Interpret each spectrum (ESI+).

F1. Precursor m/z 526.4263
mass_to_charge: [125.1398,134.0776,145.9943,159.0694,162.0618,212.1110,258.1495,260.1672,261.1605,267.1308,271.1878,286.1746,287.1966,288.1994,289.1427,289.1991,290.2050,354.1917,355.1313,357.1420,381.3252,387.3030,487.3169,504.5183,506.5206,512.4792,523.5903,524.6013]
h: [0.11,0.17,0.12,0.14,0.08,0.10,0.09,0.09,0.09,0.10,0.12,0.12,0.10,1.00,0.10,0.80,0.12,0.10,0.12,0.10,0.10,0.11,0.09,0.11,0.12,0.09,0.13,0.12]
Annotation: Tentative composition C34H56NO3+. This scan alone may not settle the call. Some main peaks are unassigned, so the spectrum may be mixed. tR 12.7 min.

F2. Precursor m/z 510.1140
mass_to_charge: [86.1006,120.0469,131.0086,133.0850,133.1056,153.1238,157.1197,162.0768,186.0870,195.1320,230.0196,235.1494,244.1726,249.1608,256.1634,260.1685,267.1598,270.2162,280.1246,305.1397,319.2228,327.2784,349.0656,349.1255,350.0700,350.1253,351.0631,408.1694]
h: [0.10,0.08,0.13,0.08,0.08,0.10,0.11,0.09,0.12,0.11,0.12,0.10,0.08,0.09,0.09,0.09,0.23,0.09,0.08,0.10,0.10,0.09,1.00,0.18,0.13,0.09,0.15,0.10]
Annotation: No confident formula. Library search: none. tR 7.0 min.

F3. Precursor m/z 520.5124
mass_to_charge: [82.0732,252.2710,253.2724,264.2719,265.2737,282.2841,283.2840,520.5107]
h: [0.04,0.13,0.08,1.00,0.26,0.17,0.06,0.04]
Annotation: The ion is C34H66NO2+. This scan alone may not settle the call. Some main peaks are unassigned, so the spectrum may be mixed. tR 12.6 min.

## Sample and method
Source given for the study: Homo sapiens
Instrument: maXis
Preparation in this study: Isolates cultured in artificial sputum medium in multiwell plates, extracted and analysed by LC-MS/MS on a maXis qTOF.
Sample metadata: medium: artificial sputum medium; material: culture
Data set: CF Strains ASM Media
